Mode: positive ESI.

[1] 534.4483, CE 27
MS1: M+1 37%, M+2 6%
87.0437; 1
219.1728; 12 [C15H23O+]
256.2617; 39 [C16H34NO+]
274.2721; 1
305.2089; 2 [C19H29O3+]
478.3860; 1
534.4480; 100 [C33H60NO4+ precursor]
Identity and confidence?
Best ion formula, uncertain: C33H60NO4+. Confidence 0.86. Retention 263 s.
Structure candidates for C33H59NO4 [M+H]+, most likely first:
10% CCCCCCCCCCCCN(CCO)CCOC(=O)CCc1cc(C(C)(C)C)c(O)c(C(C)(C)C)c1 (in silico)
90% none of these

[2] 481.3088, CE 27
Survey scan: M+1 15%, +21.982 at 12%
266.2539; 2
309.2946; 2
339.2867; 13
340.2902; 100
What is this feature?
Ion formula C23H47NO7P+; adduct and structure open. The selected precursor is its M+1 isotope peak. Confidence 0.97. Retention 263 s.

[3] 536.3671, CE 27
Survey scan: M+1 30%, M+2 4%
104.1064; 2
184.0721; 100 [C5H15NO4P+]
247.2400; 6 [C18H31+]
256.2617; 4
257.2649; 5
258.2687; 2
265.2506; 10 [C18H33O+]
339.2868; 11 [C21H39O3+]
Annotation?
C27H55NO7P+; most likely C27H54NO7P as [M+H]+. No structure assigned. Likely class: Glycerophospholipids. Confidence 0.94. Retention 263 s.

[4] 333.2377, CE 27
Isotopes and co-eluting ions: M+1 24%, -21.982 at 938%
83.0850; 2 [C6H11+]
85.1007; 20 [C6H13+]
100.9927; 2
113.0630; 2
117.0901; 4 [C6H13O2+]
181.8707; 2
206.1232; 2
307.9834; 2
333.2375; 100 [C19H34NaO3+ precursor]
Best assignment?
Likely the lipid FA 18:2;O methyl ester (C19H34O3, [M+Na]+). Another ion of the same compound would help confirm this. Confidence 0.75. Retention 264 s.

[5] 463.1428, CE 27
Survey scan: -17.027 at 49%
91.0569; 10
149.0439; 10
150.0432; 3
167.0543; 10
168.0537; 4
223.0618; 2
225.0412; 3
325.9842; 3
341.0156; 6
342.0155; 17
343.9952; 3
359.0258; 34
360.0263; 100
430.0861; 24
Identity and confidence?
Likely siloxane background ion. A better scan would help confirm this. Confidence 0.93. Retention 264 s.

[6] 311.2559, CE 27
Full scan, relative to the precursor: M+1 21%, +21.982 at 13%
81.0695; 87 [C6H9+]
83.0851; 23 [C6H11+]
93.0694; 29 [C7H9+]
95.0851; 100 [C7H11+]
97.1007; 40 [C7H13+]
99.0799; 28 [C6H11O+]
107.0850; 41 [C8H11+]
109.1006; 74 [C8H13+]
119.0849; 14 [C9H11+]
121.1005; 47 [C9H13+]
123.1161; 41 [C9H15+]
125.0954; 38 [C8H13O+]
135.1160; 61 [C10H15+]
137.1317; 19 [C10H17+]
141.1266; 31 [C9H17O+]
145.1003; 14 [C11H13+]
147.1159; 43 [C11H15+]
149.1316; 18 [C11H17+]
153.1264; 28 [C10H17O+]
169.1213; 18 [C10H17O2+]
169.1576; 19 [C11H21O+]
173.1313; 17
183.1368; 82 [C11H19O2+]
209.1158; 17
243.2090; 28 [C18H27+ (loss of CH8O3)]
251.2354; 17 [C17H31O+ (loss of C2H4O2)]
261.2195; 40 [C18H29O+ (loss of CH6O2)]
279.2299; 58 [C18H31O2+ (loss of CH4O)]
Best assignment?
Likely the lipid FA 18:2;O methyl ester (C19H34O3, [M+H]+). Confidence 0.80. Retention 265 s.

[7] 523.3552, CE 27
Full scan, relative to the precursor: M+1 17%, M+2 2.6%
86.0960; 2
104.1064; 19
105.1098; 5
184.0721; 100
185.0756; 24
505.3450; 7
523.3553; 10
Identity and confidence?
Ion formula C26H53NO7P+; adduct and structure open. The selected precursor is its M+1 isotope peak. Confidence 0.94. Retention 265 s.

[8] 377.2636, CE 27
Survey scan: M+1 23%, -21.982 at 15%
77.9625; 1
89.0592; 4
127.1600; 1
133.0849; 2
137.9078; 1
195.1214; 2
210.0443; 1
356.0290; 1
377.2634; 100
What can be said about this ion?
Likely the lipid MG 18:2 (C21H38O4, [M+Na]+). Another ion of the same compound would help confirm this. Confidence 0.77. Retention 265 s.

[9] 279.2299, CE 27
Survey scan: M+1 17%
79.0538; 14 [C6H7+]
80.9474; 29
81.0694; 85 [C6H9+]
83.0850; 17 [C6H11+]
91.0536; 13 [C7H7+]
93.0694; 32 [C7H9+]
95.0850; 97 [C7H11+]
97.0641; 13 [C6H9O+]
97.1007; 14 [C7H13+]
99.0799; 24 [C6H11O+]
107.0848; 32 [C8H11+]
109.1006; 54 [C8H13+]
119.0849; 15 [C9H11+]
121.1004; 38 [C9H13+]
123.1161; 33 [C9H15+]
131.0845; 12 [C10H11+]
133.1001; 10 [C10H13+]
135.1160; 38 [C10H15+]
137.1315; 12 [C10H17+]
141.1263; 11 [C9H17O+]
145.1001; 10 [C11H13+]
147.1158; 34 [C11H15+]
149.0224; 100
149.1313; 13 [C11H17+]
153.1264; 19 [C10H17O+]
243.2092; 14 [C18H27+ (loss of 2 H2O)]
261.2194; 15 [C18H29O+ (loss of H2O)]
279.2297; 30 [C18H31O2+ precursor]
Best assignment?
Ion formula C18H31O2+; adduct and structure open. Confidence 1.00. Retention 265 s.

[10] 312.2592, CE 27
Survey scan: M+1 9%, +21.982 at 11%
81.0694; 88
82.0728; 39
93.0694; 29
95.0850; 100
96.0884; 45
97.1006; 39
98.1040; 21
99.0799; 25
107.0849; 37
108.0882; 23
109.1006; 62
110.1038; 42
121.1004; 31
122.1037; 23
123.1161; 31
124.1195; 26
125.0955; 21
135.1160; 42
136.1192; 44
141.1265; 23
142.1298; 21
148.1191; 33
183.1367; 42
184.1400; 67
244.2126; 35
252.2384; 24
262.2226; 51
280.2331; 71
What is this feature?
Best ion formula, uncertain: C19H35O3+. The selected precursor is its M+1 isotope peak. Retention 266 s.

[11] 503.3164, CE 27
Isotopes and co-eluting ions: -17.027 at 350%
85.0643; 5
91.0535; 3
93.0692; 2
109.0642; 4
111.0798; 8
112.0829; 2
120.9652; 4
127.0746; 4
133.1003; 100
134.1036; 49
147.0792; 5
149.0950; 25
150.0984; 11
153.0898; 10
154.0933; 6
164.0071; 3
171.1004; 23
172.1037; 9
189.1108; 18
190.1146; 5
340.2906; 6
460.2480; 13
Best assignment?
[M+NH4]+ of C29H40O6, probably CCCc1ccc(C2OC(C(O)CO)C3OC(c4ccc(CCC)cc4)OC(CCC)C3O2)cc1. The selected precursor is its M+1 isotope peak. Confidence 0.74. Retention 266 s.

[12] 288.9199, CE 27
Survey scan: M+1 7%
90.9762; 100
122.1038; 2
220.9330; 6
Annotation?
Likely inorganic or metal-containing ion. Confidence 0.65. Retention 266 s.

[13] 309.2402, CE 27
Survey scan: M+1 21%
79.0537; 23 [C6H7+]
81.0695; 50 [C6H9+]
83.0486; 16 [C5H7O+]
83.0850; 20 [C6H11+]
91.0535; 21 [C7H7+]
93.0693; 66 [C7H9+]
95.0486; 28 [C6H7O+]
95.0850; 38 [C7H11+]
97.1006; 19 [C7H13+]
99.0800; 45 [C6H11O+]
105.0693; 28 [C8H9+]
107.0849; 69 [C8H11+]
109.1005; 40 [C8H13+]
119.0846; 20 [C9H11+]
121.1004; 44 [C9H13+]
125.0955; 25 [C8H13O+]
133.1003; 39 [C10H13+]
135.0795; 16 [C9H11O+]
135.1160; 59 [C10H15+]
147.1157; 27 [C11H15+]
149.1316; 27 [C11H17+]
151.1107; 89 [C10H15O+]
161.1314; 46 [C12H17+]
171.1156; 18
175.1466; 14 [C13H19+]
179.1418; 100 [C12H19O+]
231.2087; 14 [C17H27+ (loss of C2H6O3)]
277.2141; 77 [C18H29O2+ (loss of CH4O)]
Best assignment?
Likely the lipid FA 18:3;O methyl ester (C19H32O3, [M+H]+). Confidence 0.74. Retention 266 s.

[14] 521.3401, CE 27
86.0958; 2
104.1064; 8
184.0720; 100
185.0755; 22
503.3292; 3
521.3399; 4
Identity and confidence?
A weak lead: LPC 18:2, C26H50NO7P, [M+H]+. The selected precursor is its M+1 isotope peak. Confidence 0.55. Retention 266 s.

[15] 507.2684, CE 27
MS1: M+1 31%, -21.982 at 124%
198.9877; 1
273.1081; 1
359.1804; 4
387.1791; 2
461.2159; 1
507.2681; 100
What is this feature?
[M+Na]+ of C29H40O6; best candidate, uncertain: CCCc1ccc(C2OC(C(O)CO)C3OC(c4ccc(CCC)cc4)OC(CCC)C3O2)cc1. Confidence 0.53. Retention 267 s.
Structure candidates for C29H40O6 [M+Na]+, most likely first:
53% CCCc1ccc(C2OC(C(O)CO)C3OC(c4ccc(CCC)cc4)OC(CCC)C3O2)cc1
47% none of these

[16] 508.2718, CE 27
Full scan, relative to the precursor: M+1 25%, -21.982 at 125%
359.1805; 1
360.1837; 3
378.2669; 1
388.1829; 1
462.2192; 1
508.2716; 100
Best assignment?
[M+Na]+ of C29H40O6; best candidate, uncertain: CCCc1ccc(C2OC(C(O)CO)C3OC(c4ccc(CCC)cc4)OC(CCC)C3O2)cc1. The selected precursor is its M+1 isotope peak. Confidence 0.51. Retention 267 s.

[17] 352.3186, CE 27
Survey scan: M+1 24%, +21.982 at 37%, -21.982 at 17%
81.0695; 89 [C6H9+]
83.0851; 21 [C6H11+]
93.0695; 7 [C7H9+]
95.0851; 100 [C7H11+]
97.1007; 22 [C7H13+]
107.0851; 10 [C8H11+]
109.1006; 64 [C8H13+]
111.1164; 7 [C8H15+]
121.1006; 18 [C9H13+]
123.1162; 40 [C9H15+]
133.1005; 8 [C10H13+]
135.1158; 20 [C10H15+]
137.1319; 16 [C10H17+]
141.1266; 10 [C9H17O+]
147.1161; 8 [C11H15+]
149.1319; 12 [C11H17+]
151.1472; 10 [C11H19+]
159.1160; 7 [C12H15+]
161.1318; 13 [C12H17+]
163.1476; 7 [C12H19+]
165.1632; 8 [C12H21+]
173.1318; 11 [C13H17+]
187.1475; 11 [C14H19+]
209.1535; 7 [C13H21O2+]
299.2720; 13 [C22H35+ (loss of 2 H2O + NH3)]
307.2977; 7 [C21H39O+ (loss of CH3NO)]
317.2811; 23 [C22H37O+ (loss of H2O + NH3)]
335.2921; 100 [C22H39O2+ (loss of NH3)]
Identity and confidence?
A weak lead: FA 22:3, C22H38O2, [M+NH4]+. Confidence 0.55. Retention 267 s.

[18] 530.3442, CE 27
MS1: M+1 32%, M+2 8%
85.0644; 4
91.0536; 3
109.0643; 2
111.0798; 5 [C7H11O+]
127.0745; 4
133.1003; 100 [C10H13+]
147.0794; 3
149.0950; 22 [C10H13O+]
153.0900; 10 [C9H13O2+]
171.1003; 23 [C9H15O3+]
189.1108; 17 [C9H17O4+]
Which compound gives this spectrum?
C31H48NO6+; most likely C31H44O6 as [M+NH4]+. No structure assigned. Confidence 0.89. Retention 267 s.

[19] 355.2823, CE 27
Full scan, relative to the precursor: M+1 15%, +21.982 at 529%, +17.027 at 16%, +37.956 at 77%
81.0694; 79 [C6H9+]
83.0851; 31 [C6H11+]
91.0535; 12 [C7H7+]
93.0694; 19 [C7H9+]
95.0850; 100 [C7H11+]
97.1007; 32 [C7H13+]
99.0798; 11 [C6H11O+]
107.0850; 29 [C8H11+]
109.1006; 74 [C8H13+]
111.0798; 11 [C7H11O+]
111.1159; 10 [C8H15+]
119.0849; 26 [C9H11+]
121.1004; 52 [C9H13+]
123.1161; 51 [C9H15+]
133.1004; 32 [C10H13+]
135.1160; 33 [C10H15+]
137.1317; 19 [C10H17+]
147.1159; 32 [C11H15+]
149.1314; 28 [C11H17+]
151.1470; 15 [C11H19+]
161.1313; 34 [C12H17+]
163.1472; 26 [C12H19+]
175.1469; 32 [C13H19+]
189.1621; 16 [C14H21+]
245.2247; 90 [C18H29+]
263.2349; 69 [C18H31O+ (loss of C3H8O3)]
337.2712; 45 [C21H37O3+ (loss of H2O)]
355.2806; 22 [C21H39O4+ precursor]
Best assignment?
C21H39O4+; most likely C21H38O4 as [M+H]+. No structure assigned. Confidence 0.95. Retention 267 s.

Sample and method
Sample origin: Helicoverpa armigera
MS platform: Thermo Fusion Tribrid Orbitrap
Run details: time: late response (48 h); method: positive mode; material: whole larvae; treatment: artificial diet with rCanPI-7 protease inhibitor; medium: artificial diet; sample source: Late
Study: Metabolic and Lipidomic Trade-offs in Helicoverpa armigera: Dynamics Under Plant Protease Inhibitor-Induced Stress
